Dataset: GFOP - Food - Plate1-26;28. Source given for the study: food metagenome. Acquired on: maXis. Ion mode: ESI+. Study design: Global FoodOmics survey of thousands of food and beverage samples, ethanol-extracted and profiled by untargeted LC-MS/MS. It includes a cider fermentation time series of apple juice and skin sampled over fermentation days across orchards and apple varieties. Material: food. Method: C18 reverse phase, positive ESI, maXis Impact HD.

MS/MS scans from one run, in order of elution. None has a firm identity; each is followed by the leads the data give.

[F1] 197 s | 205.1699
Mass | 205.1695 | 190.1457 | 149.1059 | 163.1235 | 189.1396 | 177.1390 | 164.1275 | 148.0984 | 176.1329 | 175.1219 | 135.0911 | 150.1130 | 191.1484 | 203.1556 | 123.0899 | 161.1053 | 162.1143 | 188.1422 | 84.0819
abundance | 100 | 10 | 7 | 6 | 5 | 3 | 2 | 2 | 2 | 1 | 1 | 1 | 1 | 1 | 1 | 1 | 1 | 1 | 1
annotation | C13H21N2+ (precursor) | C12H18N2+• | - | C10H15N2+ | - | C11H17N2+ | - | - | - | - | C8H11N2+ | - | - | - | - | - | - | - | -
What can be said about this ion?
Best ion formula, uncertain: C13H21N2+. The call may need more than this one scan.

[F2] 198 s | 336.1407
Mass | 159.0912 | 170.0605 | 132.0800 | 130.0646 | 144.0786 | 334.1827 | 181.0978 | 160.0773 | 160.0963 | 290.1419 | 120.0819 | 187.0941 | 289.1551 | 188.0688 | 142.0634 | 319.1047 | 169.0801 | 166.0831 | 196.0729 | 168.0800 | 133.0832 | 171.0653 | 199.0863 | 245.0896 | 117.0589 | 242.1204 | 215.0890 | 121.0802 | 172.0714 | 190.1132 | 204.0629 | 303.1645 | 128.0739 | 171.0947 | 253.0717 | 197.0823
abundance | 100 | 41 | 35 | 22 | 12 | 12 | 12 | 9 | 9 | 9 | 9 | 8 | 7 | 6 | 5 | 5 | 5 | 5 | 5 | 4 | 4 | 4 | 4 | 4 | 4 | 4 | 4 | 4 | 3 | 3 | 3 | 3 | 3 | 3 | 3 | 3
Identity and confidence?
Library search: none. No confident formula. Low-mass fragments fit 159.0912 C10H11N2+, 130.0646 C9H8N+. Possible markers: 159.0912 (tryptophan immonium), 130.0646 (indole methylene).

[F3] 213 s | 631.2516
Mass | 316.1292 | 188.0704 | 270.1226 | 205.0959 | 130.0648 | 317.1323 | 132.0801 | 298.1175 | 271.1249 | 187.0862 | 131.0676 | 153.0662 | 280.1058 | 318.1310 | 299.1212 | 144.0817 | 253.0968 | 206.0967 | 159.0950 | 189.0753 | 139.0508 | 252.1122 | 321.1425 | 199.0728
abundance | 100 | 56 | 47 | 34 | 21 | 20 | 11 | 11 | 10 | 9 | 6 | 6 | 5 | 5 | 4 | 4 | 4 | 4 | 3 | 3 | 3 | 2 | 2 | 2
annotation | C16H18N3O4+ | C11H10NO2+ | - | C9H11N5O+• | C9H8N+ | - | C9H10N+ | - | - | C11H11N2O+ | - | C7H9N2O2+ | - | - | - | C10H10N+ | C15H13N2O2+ | - | - | - | - | - | - | -
What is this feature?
Best ion formula, uncertain: C32H35N6O8+.

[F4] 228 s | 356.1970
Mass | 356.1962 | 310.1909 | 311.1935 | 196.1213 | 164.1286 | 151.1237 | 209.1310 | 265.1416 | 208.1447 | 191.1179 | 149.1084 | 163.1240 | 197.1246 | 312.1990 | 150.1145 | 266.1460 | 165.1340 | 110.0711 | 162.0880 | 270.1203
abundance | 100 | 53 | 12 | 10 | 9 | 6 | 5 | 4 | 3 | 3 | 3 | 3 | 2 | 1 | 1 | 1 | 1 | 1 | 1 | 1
annotation | C20H26N3O3+ (precursor) | C19H24N3O+ | - | C10H16N2O2+• | C7H18NO3+ | C9H15N2+ | - | - | C11H18N3O+ | C11H15N2O+ | - | - | - | - | - | - | - | - | - | -
Annotation?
Best ion formula, uncertain: C20H26N3O3+.

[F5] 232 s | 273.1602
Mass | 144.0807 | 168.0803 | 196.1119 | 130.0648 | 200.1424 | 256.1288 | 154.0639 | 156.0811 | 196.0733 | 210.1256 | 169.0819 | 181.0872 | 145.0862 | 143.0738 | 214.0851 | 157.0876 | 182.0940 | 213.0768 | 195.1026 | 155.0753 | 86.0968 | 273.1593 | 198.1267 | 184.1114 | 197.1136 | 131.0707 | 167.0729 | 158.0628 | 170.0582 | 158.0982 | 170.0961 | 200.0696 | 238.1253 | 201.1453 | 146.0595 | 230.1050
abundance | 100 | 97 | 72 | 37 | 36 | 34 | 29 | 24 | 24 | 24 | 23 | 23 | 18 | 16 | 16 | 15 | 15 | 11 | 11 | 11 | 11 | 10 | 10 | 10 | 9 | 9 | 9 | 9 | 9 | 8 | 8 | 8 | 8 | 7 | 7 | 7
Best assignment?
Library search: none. Ranked ion formulas (unconfirmed): C16H21N2O2+ (score 0.25, explains 37%). Low-mass fragments fit 170.0961 C12H12N+, 156.0811 C11H10N+, 144.0807 C10H10N+, 130.0648 C9H8N+, 86.0968 C5H12N+. Possible markers: 130.0648 (indole methylene).

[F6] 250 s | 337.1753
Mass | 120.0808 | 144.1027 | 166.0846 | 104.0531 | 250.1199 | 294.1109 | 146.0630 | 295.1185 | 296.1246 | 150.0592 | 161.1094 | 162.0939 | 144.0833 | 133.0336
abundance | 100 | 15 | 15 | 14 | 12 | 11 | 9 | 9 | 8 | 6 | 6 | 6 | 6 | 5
annotation | C8H10N+ | C7H14NO2+ | - | - | C14H18O4+• | - | - | - | - | - | - | - | - | -
Which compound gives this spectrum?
Ion C17H25N2O5+, likely [M+H]+ of C17H24N2O5; structure open. Likely class: Carboxylic acids and derivatives.

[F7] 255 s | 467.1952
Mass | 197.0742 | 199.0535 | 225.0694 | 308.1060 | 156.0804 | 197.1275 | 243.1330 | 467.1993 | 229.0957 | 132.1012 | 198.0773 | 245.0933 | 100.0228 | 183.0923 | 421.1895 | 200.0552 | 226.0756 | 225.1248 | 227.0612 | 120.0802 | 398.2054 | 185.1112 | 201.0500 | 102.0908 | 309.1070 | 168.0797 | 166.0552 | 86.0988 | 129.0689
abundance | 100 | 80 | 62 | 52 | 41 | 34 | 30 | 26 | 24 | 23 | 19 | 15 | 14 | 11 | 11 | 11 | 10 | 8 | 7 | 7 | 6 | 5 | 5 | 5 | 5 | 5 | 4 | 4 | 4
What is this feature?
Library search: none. No confident formula. Mass differences fit CH2O2 to 421.1895. Low-mass fragments fit 156.0804 C11H10N+, 120.0802 C8H10N+.

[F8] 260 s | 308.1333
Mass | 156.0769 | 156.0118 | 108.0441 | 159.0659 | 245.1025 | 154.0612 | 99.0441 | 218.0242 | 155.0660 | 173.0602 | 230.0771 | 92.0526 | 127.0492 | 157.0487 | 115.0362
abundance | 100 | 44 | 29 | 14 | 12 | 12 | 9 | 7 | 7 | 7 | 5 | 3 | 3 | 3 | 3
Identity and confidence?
Best ion formula, uncertain: C12H22NO8+. This ion alone may not settle the call.

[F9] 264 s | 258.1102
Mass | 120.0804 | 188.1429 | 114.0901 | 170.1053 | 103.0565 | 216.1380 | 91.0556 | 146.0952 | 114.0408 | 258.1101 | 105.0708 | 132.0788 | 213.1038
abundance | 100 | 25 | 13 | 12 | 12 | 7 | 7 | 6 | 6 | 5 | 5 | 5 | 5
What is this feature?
Best ion formula, uncertain: C11H12N7O+. Possibly formed in the source.

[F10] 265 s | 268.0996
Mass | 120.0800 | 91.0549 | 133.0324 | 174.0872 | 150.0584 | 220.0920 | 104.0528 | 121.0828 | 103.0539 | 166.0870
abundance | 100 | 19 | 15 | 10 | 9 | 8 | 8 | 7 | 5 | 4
annotation | C8H10N+ | C7H7+ | C5H9O2S+ | - | C5H12NO2S+ | - | C4H10NS+ | - | C8H7+ | C9H12NO2+
What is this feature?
Ion C13H18NO3S+, likely [M+H]+ of C13H17NO3S; structure open. Likely class: Carboxylic acids and derivatives.
Structure candidates for C13H17NO3S [M+H]+, most likely first: CC(CS)C(=O)NC(Cc1ccccc1)C(=O)O (21%); not listed (79%)

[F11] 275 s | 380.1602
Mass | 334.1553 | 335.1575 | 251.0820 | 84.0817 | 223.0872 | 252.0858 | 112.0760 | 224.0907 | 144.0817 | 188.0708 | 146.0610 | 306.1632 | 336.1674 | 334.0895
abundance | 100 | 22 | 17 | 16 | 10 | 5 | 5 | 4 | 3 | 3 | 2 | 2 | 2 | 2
annotation | C20H20N3O2+ | - | C15H11N2O2+ | C5H10N+ | C14H11N2O+ | - | C6H10NO+ | - | - | - | - | - | - | -
What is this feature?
Ion C21H22N3O4+, likely [M+H]+ of C21H21N3O4; structure open.

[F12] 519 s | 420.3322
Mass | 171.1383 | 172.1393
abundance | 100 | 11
annotation | C10H19O2+ | -
Identity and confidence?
Likely Triethylene glycol bis(2-ethylhexanoate), CCCCC(CC)C(=O)OCCOCCOCCOC(=O)C(CC)CCCC (C22H42O6, [M+NH4]+).
Structure candidates for C22H42O6 [M+NH4]+, most likely first: Triethylene glycol bis(2-ethylhexanoate), CCCCC(CC)C(=O)OCCOCCOCCOC(=O)C(CC)CCCC (77%); not listed (23%)
